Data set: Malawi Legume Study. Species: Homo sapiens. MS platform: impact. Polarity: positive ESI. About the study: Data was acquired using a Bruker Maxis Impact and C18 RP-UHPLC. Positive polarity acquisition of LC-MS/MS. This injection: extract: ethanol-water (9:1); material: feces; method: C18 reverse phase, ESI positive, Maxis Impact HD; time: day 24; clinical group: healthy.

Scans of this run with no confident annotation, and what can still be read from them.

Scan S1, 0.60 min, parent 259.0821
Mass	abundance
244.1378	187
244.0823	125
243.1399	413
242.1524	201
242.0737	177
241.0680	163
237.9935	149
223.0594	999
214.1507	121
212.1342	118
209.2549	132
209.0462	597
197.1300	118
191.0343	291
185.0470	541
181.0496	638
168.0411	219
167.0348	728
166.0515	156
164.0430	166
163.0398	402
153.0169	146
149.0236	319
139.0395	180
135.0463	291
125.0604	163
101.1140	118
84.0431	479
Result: Losses from the precursor: 2 H2O to 223.0594. Small ions: 139.0395 C7H7O3+. Formula: undetermined. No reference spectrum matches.

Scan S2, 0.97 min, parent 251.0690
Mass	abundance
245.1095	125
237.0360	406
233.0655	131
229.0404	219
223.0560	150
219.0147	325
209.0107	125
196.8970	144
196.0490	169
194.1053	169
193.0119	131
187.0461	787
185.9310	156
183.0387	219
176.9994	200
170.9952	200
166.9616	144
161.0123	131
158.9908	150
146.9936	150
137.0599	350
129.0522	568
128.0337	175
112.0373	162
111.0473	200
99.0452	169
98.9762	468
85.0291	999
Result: Small ions: 137.0599 C8H9O2+, 128.0337 C5H6NO3+. Formula: undetermined. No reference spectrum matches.

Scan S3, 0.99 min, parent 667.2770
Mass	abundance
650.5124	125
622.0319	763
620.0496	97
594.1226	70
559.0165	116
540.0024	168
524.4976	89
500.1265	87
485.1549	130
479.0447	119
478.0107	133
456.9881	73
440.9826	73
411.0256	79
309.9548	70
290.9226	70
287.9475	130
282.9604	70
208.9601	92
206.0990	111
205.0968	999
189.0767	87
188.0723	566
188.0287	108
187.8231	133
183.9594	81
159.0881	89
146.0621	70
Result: Ion formula probably C37H39N4O8+.

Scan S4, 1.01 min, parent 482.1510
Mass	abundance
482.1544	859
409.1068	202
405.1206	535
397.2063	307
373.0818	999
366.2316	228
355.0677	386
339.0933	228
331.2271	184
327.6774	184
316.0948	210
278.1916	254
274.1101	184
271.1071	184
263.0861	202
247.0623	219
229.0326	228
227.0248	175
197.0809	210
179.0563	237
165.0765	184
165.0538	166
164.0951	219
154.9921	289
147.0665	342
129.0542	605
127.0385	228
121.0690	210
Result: Small ions: 147.0665 C7H7N4+, 129.0542 C6H9O3+. Formula: undetermined. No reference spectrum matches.

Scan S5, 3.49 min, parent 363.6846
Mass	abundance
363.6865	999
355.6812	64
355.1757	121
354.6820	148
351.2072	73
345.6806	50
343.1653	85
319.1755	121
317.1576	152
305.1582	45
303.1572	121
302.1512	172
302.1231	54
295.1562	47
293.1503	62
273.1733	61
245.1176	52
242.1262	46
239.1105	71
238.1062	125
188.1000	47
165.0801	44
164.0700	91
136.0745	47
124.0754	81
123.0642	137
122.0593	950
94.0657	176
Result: Small ions: 124.0754 C7H10NO+, 94.0657 C6H8N+. Formula: undetermined. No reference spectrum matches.

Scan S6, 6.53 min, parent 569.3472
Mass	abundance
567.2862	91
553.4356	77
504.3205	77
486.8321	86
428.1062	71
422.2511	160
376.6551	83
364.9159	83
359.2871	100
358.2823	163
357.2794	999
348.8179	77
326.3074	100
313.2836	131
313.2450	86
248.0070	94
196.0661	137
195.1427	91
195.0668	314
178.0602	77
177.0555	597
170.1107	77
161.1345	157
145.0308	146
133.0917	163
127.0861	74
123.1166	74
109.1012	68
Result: Ion formula probably C34H49O7+. This scan alone may not settle the call.
